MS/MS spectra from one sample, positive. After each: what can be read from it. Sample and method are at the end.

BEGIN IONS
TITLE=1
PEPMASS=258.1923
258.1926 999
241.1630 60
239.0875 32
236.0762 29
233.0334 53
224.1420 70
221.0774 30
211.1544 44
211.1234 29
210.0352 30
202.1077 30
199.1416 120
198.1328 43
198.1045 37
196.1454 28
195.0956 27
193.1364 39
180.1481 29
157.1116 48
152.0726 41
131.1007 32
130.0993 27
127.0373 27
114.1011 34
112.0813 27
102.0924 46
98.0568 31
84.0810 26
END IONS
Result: Best ion formula, uncertain: C11H24N5O2+. This scan alone may not settle the call. RT 1.9 min.

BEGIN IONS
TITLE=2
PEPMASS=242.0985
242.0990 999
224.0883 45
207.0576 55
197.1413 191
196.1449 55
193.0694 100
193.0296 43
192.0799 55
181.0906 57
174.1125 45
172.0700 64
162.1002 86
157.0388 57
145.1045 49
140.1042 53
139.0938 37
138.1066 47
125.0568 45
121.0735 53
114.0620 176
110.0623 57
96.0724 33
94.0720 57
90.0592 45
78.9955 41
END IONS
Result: Best ion formula, uncertain: C9H17NNaO5+. This ion alone may not settle the call. RT 1.9 min.

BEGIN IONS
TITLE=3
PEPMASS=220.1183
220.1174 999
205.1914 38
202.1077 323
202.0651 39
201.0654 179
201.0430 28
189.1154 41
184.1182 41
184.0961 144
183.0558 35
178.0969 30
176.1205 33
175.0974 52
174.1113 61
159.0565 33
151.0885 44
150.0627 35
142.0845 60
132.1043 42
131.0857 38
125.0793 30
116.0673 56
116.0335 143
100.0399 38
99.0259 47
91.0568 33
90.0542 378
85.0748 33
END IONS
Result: Tentatively pantothenic acid, CC(C)(CO)C(O)C(=O)NCCC(=O)O (C9H17NO5, [M+H]+). Confidence 0.58. RT 1.9 min.
Assigned peaks: 90.0542 C3H8NO2+ | 100.0399 C4H6NO2+ | 116.0335 C4H6NO3+ | 174.1113 C8H16NO3+ loss of CH2O2 | 184.0961 C9H14NO3+ loss of 2 H2O | 202.1077 C9H16NO4+ loss of H2O | 220.1174 precursor
Possible structures for C9H17NO5 [M+H]+ (probability): pantothenic acid, CC(C)(CO)C(O)C(=O)NCCC(=O)O: 0.58 | something else: 0.42

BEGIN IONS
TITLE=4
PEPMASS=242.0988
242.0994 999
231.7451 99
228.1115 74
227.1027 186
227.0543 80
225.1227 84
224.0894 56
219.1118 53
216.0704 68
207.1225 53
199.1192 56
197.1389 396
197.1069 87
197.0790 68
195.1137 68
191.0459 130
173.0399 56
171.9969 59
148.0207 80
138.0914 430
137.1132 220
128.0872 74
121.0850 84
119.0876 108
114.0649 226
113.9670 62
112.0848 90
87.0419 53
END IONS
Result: Best ion formula, uncertain: C9H17NNaO5+. This ion alone may not settle the call. RT 1.9 min.

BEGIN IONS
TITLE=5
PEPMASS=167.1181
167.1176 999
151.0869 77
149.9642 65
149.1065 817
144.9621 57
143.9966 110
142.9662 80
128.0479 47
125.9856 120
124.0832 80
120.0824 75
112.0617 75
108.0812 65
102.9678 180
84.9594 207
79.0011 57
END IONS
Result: Ion C9H15N2O+, likely [M+H]+ of C9H14N2O; structure open. Confidence 0.79. RT 1.7 min.
Assigned peaks: 108.0812 C7H10N+ loss of C2H5NO | 149.1065 C9H13N2+ loss of H2O | 151.0869 C8H11N2O+ loss of CH4 | 167.1176 precursor

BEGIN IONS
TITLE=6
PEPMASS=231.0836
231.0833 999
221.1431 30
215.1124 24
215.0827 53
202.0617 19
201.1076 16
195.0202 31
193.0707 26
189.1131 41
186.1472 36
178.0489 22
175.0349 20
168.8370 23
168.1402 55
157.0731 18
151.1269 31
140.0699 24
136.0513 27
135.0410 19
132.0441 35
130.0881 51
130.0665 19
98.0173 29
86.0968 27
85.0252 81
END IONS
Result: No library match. No formula scored well. Precursor loses SO3 to 151.1269, C6H10O4 to 85.0252. RT 2.0 min.

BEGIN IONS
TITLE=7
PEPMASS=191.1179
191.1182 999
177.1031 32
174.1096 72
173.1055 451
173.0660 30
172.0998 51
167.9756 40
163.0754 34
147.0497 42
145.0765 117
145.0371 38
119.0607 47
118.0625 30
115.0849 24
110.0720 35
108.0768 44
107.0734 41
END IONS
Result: Ion C11H15N2O+, likely [M+H]+ of C11H14N2O; structure open. RT 2.1 min.

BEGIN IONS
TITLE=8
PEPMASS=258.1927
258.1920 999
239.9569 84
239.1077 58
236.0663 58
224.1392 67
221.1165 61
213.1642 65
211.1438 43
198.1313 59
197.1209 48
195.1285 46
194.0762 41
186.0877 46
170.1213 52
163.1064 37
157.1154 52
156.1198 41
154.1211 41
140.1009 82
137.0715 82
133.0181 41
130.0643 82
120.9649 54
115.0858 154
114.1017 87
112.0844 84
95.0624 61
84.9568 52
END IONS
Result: Best ion formula, uncertain: C11H24N5O2+. This scan alone may not settle the call. RT 1.9 min.

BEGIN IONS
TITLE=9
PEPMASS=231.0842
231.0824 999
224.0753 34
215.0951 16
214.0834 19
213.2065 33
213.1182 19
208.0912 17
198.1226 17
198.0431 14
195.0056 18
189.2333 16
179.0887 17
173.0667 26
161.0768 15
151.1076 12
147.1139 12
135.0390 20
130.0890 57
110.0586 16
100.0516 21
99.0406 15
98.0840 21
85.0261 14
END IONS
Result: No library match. No formula scored well. Precursor loses C5H8O4 to 99.0406, C6H10O4 to 85.0261. RT 2.0 min.

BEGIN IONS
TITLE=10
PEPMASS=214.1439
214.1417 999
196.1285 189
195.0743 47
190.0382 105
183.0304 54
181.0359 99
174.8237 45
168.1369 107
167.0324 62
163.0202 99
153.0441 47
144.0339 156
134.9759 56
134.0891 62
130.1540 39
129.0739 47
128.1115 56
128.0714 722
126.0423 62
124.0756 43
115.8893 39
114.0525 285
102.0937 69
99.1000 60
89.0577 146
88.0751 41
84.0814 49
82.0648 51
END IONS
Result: Composition C11H20NO3+; not identified further. RT 2.1 min.

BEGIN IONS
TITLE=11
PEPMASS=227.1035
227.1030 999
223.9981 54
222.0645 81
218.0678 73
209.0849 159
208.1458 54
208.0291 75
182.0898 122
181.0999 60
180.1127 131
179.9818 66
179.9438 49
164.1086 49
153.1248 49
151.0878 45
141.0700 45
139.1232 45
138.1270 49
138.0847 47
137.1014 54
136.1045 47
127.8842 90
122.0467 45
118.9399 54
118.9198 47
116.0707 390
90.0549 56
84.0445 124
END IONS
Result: Best ion formula, uncertain: C10H15N2O4+. This scan alone may not settle the call. RT 1.7 min.

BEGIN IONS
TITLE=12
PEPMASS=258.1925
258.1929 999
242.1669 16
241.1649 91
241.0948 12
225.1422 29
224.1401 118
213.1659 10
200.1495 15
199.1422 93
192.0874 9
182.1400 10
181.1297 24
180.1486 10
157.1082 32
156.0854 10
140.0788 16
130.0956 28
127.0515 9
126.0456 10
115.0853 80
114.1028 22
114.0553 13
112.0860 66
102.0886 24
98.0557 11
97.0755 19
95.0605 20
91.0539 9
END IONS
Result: Best ion formula, uncertain: C11H24N5O2+. Class: Carboxylic acids and derivatives. Confidence 0.81. RT 2.0 min.
Assigned peaks: 91.0539 C7H7+ | 95.0605 C5H7N2+ | 97.0755 C5H9N2+ | 112.0860 C5H10N3+ | 114.0553 C5H8NO2+ | 114.1028 C5H12N3+ | 157.1082 C6H13N4O+ | 180.1486 C10H18N3+ loss of CH6N2O2 | 182.1400 C8H16N5+ loss of C3H8O2 | 200.1495 C8H18N5O+ loss of C3H6O | 241.1649 C11H21N4O2+ loss of NH3 | 258.1929 precursor

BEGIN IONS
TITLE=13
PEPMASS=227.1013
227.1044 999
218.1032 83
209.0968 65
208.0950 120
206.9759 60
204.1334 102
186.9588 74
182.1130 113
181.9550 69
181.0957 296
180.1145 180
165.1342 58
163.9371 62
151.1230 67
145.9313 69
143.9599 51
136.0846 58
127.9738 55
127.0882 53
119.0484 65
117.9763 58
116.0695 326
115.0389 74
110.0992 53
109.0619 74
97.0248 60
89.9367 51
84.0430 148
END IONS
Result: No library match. No formula scored well. Precursor loses CH2O2 to 181.0957. Fragments with one fitting formula: 151.1230 C9H15N2+, 116.0695 C5H10NO2+, 115.0389 C5H7O3+. RT 1.7 min.

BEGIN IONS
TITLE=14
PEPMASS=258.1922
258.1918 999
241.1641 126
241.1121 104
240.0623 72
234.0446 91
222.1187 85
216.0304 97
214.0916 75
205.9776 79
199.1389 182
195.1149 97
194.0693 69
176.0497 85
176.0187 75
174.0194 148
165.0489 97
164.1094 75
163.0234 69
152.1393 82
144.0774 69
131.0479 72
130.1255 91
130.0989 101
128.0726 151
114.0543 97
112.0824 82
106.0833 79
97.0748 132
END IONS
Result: Best ion formula, uncertain: C11H24N5O2+. This scan alone may not settle the call. RT 1.9 min.

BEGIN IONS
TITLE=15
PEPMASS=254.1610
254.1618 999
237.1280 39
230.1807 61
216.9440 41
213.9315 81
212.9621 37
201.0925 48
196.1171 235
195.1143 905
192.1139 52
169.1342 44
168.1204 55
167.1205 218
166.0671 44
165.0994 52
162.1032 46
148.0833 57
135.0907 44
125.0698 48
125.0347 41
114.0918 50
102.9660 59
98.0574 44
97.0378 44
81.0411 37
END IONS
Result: Composition C11H20N5O2+; not identified further. This scan alone may not settle the call. RT 1.7 min.

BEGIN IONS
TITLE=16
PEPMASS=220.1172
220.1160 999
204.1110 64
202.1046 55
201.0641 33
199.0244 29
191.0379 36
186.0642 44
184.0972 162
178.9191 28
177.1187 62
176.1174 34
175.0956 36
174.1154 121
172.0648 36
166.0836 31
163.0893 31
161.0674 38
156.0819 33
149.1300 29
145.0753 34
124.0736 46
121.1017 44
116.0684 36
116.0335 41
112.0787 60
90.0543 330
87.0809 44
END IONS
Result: Tentatively pantothenic acid, CC(C)(CO)C(O)C(=O)NCCC(=O)O (C9H17NO5, [M+H]+). RT 1.8 min.

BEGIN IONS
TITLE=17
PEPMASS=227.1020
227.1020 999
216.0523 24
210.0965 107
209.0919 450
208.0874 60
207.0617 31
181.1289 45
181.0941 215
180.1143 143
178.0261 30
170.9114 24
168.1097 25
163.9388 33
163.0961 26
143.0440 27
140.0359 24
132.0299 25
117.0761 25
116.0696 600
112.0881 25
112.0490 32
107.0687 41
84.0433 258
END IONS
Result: Ion C10H15N2O4+, likely [M+H]+ of C10H14N2O4; structure open. This scan alone may not settle the call. Confidence 0.89. RT 2.0 min.
Assigned peaks: 84.0433 C4H6NO+ | 116.0696 C5H10NO2+ | 143.0440 C5H7N2O3+ loss of C5H8O | 209.0919 C10H13N2O3+ loss of H2O | 227.1020 precursor
Possible structures for C10H14N2O4 [M+H]+ (probability): PyroGlu-Pro, O=C1CCC(C(=O)N2CCCC2C(=O)O)N1: 0.29 | something else: 0.71

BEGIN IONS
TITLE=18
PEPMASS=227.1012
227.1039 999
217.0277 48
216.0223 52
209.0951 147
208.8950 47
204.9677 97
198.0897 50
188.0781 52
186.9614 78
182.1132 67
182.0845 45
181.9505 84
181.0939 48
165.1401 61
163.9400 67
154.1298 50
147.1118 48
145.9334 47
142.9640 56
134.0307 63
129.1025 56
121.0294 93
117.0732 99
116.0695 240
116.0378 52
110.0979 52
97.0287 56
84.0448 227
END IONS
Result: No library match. No formula scored well. Fragments with one fitting formula: 147.1118 C6H15N2O2+, 129.1025 C6H13N2O+, 116.0695 C5H10NO2+, 97.0287 C5H5O2+, 84.0448 C4H6NO+. Often a marker: 84.0448 (glutamate or glutamine fragment); isomers are possible. RT 1.7 min.

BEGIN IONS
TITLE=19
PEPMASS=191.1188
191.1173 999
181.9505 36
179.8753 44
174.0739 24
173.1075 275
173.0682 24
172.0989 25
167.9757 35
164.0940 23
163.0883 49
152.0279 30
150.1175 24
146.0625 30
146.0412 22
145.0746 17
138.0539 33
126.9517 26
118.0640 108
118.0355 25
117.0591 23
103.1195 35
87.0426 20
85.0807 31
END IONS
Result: Best ion formula, uncertain: C11H15N2O+. This scan alone may not settle the call. Confidence 0.69. RT 2.1 min.
Assigned peaks: 118.0640 C8H8N+ loss of C3H7NO | 145.0746 C9H9N2+ loss of C2H6O | 173.1075 C11H13N2+ loss of H2O | 191.1173 precursor

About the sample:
Sample origin: Homo sapiens
Mass spectrometer: maXis
Study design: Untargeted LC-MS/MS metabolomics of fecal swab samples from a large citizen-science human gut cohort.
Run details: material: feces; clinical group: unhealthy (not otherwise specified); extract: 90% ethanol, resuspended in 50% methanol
Title: AmericanGut3K dataset
